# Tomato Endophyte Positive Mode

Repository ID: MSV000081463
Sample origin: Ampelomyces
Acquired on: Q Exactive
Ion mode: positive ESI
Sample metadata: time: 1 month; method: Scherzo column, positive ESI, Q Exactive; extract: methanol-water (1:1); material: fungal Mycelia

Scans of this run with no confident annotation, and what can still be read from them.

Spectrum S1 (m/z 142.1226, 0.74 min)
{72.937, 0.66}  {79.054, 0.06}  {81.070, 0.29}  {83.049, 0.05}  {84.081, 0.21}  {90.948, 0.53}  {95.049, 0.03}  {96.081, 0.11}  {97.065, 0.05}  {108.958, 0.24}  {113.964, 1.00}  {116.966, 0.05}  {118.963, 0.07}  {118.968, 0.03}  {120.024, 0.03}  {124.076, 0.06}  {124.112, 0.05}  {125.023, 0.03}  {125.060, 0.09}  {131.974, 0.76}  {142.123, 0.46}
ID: Reads as inorganic or metal-containing ion.

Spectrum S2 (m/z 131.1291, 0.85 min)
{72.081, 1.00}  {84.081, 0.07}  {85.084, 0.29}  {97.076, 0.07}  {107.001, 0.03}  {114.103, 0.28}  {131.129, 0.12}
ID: Likely Agmatine, N=C(N)NCCCCN (C5H14N4, [M+H]+). Likely class: Organonitrogen compounds.
Possible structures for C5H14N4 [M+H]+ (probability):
- Agmatine, N=C(N)NCCCCN: 0.85
- none of these: 0.15
Peaks:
- 72.081 C4H10N+ (*CCCCN)
- 114.103 C5H12N3+ (NH3 lost)
- 131.129 precursor

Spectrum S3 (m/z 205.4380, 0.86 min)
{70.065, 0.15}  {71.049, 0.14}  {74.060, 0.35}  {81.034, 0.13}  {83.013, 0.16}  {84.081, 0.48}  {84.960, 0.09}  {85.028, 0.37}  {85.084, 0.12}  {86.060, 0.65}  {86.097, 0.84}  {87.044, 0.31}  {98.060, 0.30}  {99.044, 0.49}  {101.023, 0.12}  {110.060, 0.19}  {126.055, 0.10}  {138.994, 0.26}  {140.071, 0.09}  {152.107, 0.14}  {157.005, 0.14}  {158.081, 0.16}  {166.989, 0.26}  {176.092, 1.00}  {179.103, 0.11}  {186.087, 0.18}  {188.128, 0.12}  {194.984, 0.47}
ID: Formula: undetermined. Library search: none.

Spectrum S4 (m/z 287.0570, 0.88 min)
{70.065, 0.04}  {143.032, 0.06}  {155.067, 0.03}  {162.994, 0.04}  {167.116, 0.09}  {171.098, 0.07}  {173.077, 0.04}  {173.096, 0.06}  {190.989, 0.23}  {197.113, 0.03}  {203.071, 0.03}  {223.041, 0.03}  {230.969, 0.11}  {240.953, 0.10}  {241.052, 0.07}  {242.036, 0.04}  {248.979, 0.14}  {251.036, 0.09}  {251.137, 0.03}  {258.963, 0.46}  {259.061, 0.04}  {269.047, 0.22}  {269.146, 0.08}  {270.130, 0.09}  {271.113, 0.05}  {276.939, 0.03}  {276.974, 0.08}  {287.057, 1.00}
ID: Losses from the precursor: H2O to 269.047, 2 H2O to 251.036, CH2O2 to 241.052. Fragments with one fitting formula: 70.065 C4H8N+. Formula: undetermined. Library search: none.

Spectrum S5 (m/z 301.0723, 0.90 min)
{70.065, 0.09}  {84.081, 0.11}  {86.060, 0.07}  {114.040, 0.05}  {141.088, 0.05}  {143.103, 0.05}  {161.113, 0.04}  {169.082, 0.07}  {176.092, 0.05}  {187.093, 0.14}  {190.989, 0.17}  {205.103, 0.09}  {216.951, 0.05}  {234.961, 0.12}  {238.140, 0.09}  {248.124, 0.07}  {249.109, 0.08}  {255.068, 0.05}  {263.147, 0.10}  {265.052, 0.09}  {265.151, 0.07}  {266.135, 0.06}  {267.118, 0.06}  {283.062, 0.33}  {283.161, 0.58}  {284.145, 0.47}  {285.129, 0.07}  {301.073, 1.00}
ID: Losses from the precursor: H2O to 283.062, 2 H2O to 265.052. Fragments with one fitting formula: 86.060 C4H8NO+, 84.081 C5H10N+, 70.065 C4H8N+. Formula: undetermined. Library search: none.

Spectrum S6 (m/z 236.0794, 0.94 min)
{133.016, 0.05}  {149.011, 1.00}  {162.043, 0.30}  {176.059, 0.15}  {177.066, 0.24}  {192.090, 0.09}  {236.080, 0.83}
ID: Ion formula probably C9H15KN3O2+. This ion alone may not settle the call.
Peaks:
- 133.016 C5H6KN2+
- 149.011 C5H6KN2O+ (C4H9NO lost)
- 162.043 C6H9KN3+ (C3H6O2 lost)
- 176.059 C7H11KN3+ (C2H4O2 lost)
- 192.090 C8H15KN3+ (CO2 lost)
- 236.080 precursor

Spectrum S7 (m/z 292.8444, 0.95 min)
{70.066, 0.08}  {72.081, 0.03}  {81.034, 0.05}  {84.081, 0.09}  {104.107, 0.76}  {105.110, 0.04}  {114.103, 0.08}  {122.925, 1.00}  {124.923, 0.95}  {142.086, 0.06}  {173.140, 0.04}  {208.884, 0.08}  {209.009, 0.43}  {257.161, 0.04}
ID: Reads as inorganic or metal-containing ion.

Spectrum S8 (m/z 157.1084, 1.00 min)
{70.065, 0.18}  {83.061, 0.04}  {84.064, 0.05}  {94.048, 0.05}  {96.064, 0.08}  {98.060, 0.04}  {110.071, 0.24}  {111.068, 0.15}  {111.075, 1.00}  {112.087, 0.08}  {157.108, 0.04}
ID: The ion is C6H13N4O+. This ion alone may not settle the call. Much of the strong signal is not assigned to this ion.

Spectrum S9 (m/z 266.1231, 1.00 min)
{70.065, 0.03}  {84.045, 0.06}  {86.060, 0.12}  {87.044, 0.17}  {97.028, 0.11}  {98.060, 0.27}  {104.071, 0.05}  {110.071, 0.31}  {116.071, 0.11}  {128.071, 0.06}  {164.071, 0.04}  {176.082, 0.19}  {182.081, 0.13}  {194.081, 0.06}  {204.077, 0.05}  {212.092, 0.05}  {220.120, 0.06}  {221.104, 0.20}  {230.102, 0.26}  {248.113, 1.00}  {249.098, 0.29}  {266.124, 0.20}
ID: Likely formula C9H17N5O3 ([M+Na]+, ion C9H17N5NaO3+). This ion alone may not settle the call.
Peaks:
- 84.045 C4H6NO+
- 86.060 C4H8NO+
- 87.044 C4H7O2+
- 97.028 C5H5O2+
- 98.060 C5H8NO+
- 104.071 C4H10NO2+
- 110.071 C5H8N3+
- 116.071 C5H10NO2+
- 128.071 C6H10NO2+
- 176.082 C9H10N3O+ (H7N2NaO2 lost)
- 248.113 C9H15N5NaO2+ (H2O lost)
- 266.124 precursor

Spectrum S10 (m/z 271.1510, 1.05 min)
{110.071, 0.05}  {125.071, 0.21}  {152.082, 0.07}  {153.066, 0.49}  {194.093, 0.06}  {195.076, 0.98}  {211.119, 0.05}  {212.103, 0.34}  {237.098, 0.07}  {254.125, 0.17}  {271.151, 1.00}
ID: Likely formula C10H18N6O3 ([M+H]+, ion C10H19N6O3+). Likely class: Carboxylic acids and derivatives.
Peaks:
- 110.071 C5H8N3+
- 125.071 C6H9N2O+
- 152.082 C7H10N3O+
- 153.066 C7H9N2O2+
- 194.093 C9H12N3O2+ (CH7N3O lost)
- 211.119 C9H15N4O2+ (CH4N2O lost)
- 212.103 C9H14N3O3+ (CH5N3 lost)
- 254.125 C10H16N5O3+ (NH3 lost)
- 271.151 precursor

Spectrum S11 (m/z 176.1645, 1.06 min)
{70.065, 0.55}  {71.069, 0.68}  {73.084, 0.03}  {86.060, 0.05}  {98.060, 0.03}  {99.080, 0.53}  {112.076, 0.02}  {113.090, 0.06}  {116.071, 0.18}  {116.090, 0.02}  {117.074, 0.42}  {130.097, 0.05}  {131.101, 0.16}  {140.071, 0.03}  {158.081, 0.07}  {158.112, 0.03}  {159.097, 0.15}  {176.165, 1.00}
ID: Ion formula probably C9H22NO2+.

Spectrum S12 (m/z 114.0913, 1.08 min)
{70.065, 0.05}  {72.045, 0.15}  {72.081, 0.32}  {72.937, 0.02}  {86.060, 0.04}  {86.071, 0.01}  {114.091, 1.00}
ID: Likely formula C6H11NO ([M+H]+, ion C6H12NO+).
Possible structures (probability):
- N-acetylpyrrolidine, CC(=O)N1CCCC1 as [M+H]+: 0.06
- N-(4-hydroxybutyl)acetamide, CC(=O)NCCCCO as [M+H-H2O]+: 0.04
- none of these: 0.90
Peaks:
- 70.065 C4H8N+ (C2H4O lost)
- 72.045 C3H6NO+ (C3H6 lost)
- 72.081 C4H10N+ (C2H2O lost)
- 86.060 C4H8NO+ (C2H4 lost)
- 114.091 precursor

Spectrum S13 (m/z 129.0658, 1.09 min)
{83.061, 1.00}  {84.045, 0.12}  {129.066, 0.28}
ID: The ion is C5H9N2O2+. Likely class: Carboxylic acids and derivatives. This scan alone may not settle the call.
Possible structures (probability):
- Glutamine, NC(=O)CCC(N)C(=O)O as [M+H-H2O]+: 0.30
- 2-Amino-4-cyanobutanoic acid, N#CCCC(N)C(=O)O as [M+H]+: 0.15
- 5-amino-3,4-dihydro-2H-pyrrole-2-carboxylic acid, NC1=NC(C(=O)O)CC1 as [M+H]+: 0.05
- none of these: 0.50
Peaks:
- 83.061 C4H7N2+ (CH2O2 lost)
- 84.045 C4H6NO+ (CH3NO lost)
- 129.066 precursor

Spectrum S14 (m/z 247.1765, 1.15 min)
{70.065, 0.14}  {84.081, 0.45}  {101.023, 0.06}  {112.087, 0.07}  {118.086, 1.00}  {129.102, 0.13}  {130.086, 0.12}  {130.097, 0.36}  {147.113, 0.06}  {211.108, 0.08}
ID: Ion formula probably C10H23N4O3+. This ion alone may not settle the call.
Peaks:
- 70.065 C4H8N+
- 84.081 C5H10N+
- 101.023 C4H5O3+
- 112.087 C5H10N3+
- 118.086 C5H12NO2+
- 129.102 C6H13N2O+
- 130.086 C6H12NO2+
- 130.097 C5H12N3O+
- 147.113 C6H15N2O2+

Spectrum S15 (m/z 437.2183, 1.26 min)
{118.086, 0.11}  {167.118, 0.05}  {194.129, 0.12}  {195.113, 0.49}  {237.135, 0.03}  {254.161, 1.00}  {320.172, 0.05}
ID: Fragments with one fitting formula: 167.118 C9H15N2O+, 118.086 C5H12NO2+. Formula: undetermined. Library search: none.

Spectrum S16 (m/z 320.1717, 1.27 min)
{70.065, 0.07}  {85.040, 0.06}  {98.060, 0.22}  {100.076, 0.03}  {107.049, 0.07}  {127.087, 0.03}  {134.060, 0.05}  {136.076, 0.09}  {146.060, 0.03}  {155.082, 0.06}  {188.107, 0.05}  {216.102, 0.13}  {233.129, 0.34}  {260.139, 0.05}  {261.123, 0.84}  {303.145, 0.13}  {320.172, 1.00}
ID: Likely N=C(N)NCCCC1NC(=O)C(Cc2ccc(O)cc2)NC1=O or a close isomer (C15H21N5O3, [M+H]+). Likely class: Carboxylic acids and derivatives.
Possible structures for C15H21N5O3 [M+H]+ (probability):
- N=C(N)NCCCC1NC(=O)C(Cc2ccc(O)cc2)NC1=O: 0.71
- none of these: 0.29
Peaks:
- 70.065 C4H8N+
- 85.040 C3H5N2O+
- 98.060 C5H8NO+
- 107.049 C7H7O+
- 134.060 C8H8NO+
- 136.076 C8H10NO+
- 155.082 C7H11N2O2+
- 188.107 C12H14NO+
- 216.102 C13H14NO2+
- 233.129 C13H17N2O2+ (C2H5N3O lost)
- 260.139 C14H18N3O2+ (CH4N2O lost)
- 261.123 C14H17N2O3+ (CH5N3 lost)
- 303.145 C15H19N4O3+ (NH3 lost)
- 320.172 precursor

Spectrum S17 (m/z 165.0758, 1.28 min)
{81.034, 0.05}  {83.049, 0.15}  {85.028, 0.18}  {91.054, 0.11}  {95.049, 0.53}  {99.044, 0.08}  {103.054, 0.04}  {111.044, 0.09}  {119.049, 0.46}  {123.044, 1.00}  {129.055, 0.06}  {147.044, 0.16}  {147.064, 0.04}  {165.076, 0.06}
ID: Likely formula C6H12O5 ([M+H]+, ion C6H13O5+). Much of the strong signal is not assigned to this ion.

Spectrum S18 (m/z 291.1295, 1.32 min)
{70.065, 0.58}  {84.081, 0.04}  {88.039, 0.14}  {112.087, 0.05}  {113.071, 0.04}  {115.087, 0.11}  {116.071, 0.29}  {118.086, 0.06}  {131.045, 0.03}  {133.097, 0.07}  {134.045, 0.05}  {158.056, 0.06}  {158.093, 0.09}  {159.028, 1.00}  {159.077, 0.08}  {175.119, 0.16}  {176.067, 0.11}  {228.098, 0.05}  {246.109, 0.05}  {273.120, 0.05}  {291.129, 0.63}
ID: Likely Argininosuccinic acid, N=C(NCCCC(N)C(=O)O)NC(CC(=O)O)C(=O)O (C10H18N4O6, [M+H]+). Likely class: Carboxylic acids and derivatives.
Possible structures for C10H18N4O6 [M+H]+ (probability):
- Argininosuccinic acid, N=C(NCCCC(N)C(=O)O)NC(CC(=O)O)C(=O)O: 0.86
- none of these: 0.14
Peaks:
- 70.065 C4H8N+
- 88.039 C3H6NO2+
- 112.087 C5H10N3+
- 113.071 C5H9N2O+
- 115.087 C5H11N2O+
- 116.071 C5H10NO2+ (*CCCC(N)C(=O)O)
- 118.086 C5H12NO2+ (*CCCC(N)C(=O)O)
- 133.097 C5H13N2O2+ (*NCCCC(N)C(=O)O)
- 134.045 C4H8NO4+ (*NC(CC(=O)O)C(=O)O)
- 158.056 C5H8N3O3+
- 158.093 C6H12N3O2+ (*C(=N)NCCCC(N)C(=O)O)
- 159.077 C6H11N2O3+
- 175.119 C6H15N4O2+ (*NC(=N)NCCCC(N)C(=O)O)
- 176.067 C5H10N3O4+ (*NC(=N)NC(CC(=O)O)C(=O)O)
- 228.098 C9H14N3O4+ (CH5NO2 lost)
- 246.109 C9H16N3O5+ (CH3NO lost)
- 273.120 C10H17N4O5+ (H2O lost)
- 291.129 precursor

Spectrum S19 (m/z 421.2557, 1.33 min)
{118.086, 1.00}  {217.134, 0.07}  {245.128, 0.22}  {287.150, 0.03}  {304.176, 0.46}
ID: Fragments with one fitting formula: 118.086 C5H12NO2+. Formula: undetermined. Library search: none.
